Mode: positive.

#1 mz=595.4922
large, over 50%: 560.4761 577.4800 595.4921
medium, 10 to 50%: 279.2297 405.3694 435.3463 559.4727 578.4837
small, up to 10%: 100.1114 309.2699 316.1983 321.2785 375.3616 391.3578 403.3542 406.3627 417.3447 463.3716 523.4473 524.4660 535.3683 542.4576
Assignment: Best ion formula, uncertain: C36H67O6+. A better scan would help confirm this. Retention time: 2.5 min.

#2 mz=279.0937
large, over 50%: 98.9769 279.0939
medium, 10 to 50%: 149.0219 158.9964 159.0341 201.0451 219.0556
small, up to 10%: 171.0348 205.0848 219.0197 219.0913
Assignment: Ion formula C18H16OP+; adduct and structure open. Some main peaks are unassigned, so the spectrum may be mixed. Retention time: 2.7 min.

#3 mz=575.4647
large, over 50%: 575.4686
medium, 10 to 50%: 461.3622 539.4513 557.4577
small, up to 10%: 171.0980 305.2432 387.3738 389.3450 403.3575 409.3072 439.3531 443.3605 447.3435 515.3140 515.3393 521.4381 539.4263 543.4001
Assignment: Best ion formula, uncertain: C36H63O5+. A better scan would help confirm this. Retention time: 2.7 min.

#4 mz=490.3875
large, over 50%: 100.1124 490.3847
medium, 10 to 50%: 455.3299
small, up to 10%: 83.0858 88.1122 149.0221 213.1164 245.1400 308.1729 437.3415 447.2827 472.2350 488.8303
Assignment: Fragments with one fitting formula: 100.1124 C6H14N+, 83.0858 C6H11+. Retention time: 2.9 min.

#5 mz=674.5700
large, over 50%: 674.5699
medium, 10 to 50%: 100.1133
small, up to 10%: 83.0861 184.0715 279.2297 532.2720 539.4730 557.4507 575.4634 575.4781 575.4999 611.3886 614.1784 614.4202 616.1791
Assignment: Best ion formula, uncertain: C42H76NO5+. A better scan would help confirm this. Retention time: 2.9 min.

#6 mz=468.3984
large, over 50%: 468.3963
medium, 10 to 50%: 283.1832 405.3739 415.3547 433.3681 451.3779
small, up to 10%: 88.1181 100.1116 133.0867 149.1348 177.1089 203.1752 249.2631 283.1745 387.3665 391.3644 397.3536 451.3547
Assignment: Fragments with one fitting formula: 133.0867 C6H13O3+, 100.1116 C6H14N+. Retention time: 2.9 min.

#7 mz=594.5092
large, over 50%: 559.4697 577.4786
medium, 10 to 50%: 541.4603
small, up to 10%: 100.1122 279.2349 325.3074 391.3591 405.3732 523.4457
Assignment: Best ion formula, uncertain: C36H68NO5+. Another ion of the same compound would help confirm this. Retention time: 3.0 min.

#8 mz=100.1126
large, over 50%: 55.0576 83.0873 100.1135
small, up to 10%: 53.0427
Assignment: Ion formula C6H14N+; adduct and structure open. Retention time: 3.0 min.

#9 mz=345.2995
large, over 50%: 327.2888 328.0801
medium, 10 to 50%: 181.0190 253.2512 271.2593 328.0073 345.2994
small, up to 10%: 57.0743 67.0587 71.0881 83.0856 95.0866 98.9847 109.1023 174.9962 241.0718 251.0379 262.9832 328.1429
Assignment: Ion formula C20H41O4+; adduct and structure open. A better scan would help confirm this. Retention time: 3.2 min.

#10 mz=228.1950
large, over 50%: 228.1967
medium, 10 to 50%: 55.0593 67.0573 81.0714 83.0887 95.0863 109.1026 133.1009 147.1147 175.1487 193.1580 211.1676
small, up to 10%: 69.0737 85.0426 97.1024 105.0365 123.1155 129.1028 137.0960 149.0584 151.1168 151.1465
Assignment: Ion formula C13H26NO2+; adduct and structure open. A better scan would help confirm this. Retention time: 3.3 min.

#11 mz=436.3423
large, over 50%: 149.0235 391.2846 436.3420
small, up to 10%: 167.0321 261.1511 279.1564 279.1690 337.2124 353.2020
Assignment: Best ion formula, uncertain: C26H46NO4+. Likely class: Benzene and substituted derivatives. A better scan would help confirm this. Retention time: 3.4 min.
Ranked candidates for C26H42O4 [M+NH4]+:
  Diisononyl phthalate, CC(C)CCCCCCOC(=O)c1ccccc1C(=O)OCCCCCCC(C)C 0.18
  Dinonyl phthalate, CCCCCCCCCOC(=O)c1ccccc1C(=O)OCCCCCCCCC 0.06
  Octyl decyl phthalate, CCCCCCCCCCOC(=O)c1ccccc1C(=O)OCCCCCCCC 0.04
  2-octadecoxycarbonylbenzoic acid, CCCCCCCCCCCCCCCCCCOC(=O)c1ccccc1C(=O)O 0.03
  2-(11-methylheptadecoxycarbonyl)benzoic acid, CCCCCCC(C)CCCCCCCCCCOC(=O)c1ccccc1C(=O)O 0.03
  none of these 0.66

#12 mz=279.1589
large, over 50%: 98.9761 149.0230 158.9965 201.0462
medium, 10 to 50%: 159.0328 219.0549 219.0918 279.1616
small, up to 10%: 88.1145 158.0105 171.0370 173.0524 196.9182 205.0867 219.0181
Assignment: Reads as calcium adduct ion (CaC10H27N2O4+). Retention time: 3.4 min.

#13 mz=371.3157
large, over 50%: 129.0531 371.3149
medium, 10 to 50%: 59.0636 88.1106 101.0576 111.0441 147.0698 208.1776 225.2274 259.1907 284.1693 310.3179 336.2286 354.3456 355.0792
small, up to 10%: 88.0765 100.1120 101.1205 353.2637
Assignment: Best ion formula, uncertain: C22H43O4+. Retention time: 3.4 min.

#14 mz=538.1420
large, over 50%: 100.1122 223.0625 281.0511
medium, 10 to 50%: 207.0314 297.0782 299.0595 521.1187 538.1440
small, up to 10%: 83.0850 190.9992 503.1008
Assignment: Mass differences fit NH3 to 521.1187. Fragments with one fitting formula: 100.1122 C6H14N+. Retention time: 4.0 min.

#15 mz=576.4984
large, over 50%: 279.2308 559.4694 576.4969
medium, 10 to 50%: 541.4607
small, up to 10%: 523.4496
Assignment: Ion C36H66NO4+, likely [M+NH4]+ of C36H62O4; structure open. Retention time: 4.0 min.

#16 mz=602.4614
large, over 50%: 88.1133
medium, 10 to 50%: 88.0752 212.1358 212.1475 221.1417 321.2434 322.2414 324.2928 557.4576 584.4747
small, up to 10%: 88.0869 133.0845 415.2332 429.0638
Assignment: Fragments with one fitting formula: 88.0869 C3H10N3+, 88.0752 C4H10NO+. Retention time: 4.0 min.

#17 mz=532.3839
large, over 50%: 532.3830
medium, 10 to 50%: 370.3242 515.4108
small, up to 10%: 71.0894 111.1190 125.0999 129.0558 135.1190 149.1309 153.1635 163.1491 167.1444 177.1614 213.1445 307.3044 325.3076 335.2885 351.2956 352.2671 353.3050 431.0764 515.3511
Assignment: Fragments with one fitting formula: 167.1444 C11H19O+, 163.1491 C12H19+, 153.1635 C11H21+, 129.0558 C6H9O3+. Retention time: 4.2 min.

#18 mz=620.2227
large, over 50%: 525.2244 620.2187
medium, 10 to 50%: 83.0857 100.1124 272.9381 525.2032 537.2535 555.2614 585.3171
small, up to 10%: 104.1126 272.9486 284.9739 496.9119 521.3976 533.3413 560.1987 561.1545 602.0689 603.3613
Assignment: Fragments with one fitting formula: 100.1124 C6H14N+, 83.0857 C6H11+. Retention time: 4.6 min.

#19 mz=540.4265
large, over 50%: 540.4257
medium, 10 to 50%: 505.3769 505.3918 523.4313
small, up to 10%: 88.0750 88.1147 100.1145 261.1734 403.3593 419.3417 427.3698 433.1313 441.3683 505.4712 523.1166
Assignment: Mass differences fit H2O + NH3 to 505.3918. Fragments with one fitting formula: 88.0750 C4H10NO+. Retention time: 4.9 min.

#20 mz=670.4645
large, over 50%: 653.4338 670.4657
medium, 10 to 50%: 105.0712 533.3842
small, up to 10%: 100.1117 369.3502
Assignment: Best ion formula, uncertain: C40H64NO7+. Retention time: 5.7 min.

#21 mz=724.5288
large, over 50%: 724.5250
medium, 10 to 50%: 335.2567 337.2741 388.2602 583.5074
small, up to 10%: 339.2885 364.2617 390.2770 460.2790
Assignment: A weak lead: PE O-36:5, C41H74NO7P, [M+H]+. Retention time: 6.4 min.

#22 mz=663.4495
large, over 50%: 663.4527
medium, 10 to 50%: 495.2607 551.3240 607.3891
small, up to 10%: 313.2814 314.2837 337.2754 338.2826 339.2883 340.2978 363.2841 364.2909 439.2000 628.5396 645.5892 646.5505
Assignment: Ion formula C42H64O4P+; adduct and structure open. A better scan would help confirm this. Retention time: 7.8 min.

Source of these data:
Run type: pooled QC
Method: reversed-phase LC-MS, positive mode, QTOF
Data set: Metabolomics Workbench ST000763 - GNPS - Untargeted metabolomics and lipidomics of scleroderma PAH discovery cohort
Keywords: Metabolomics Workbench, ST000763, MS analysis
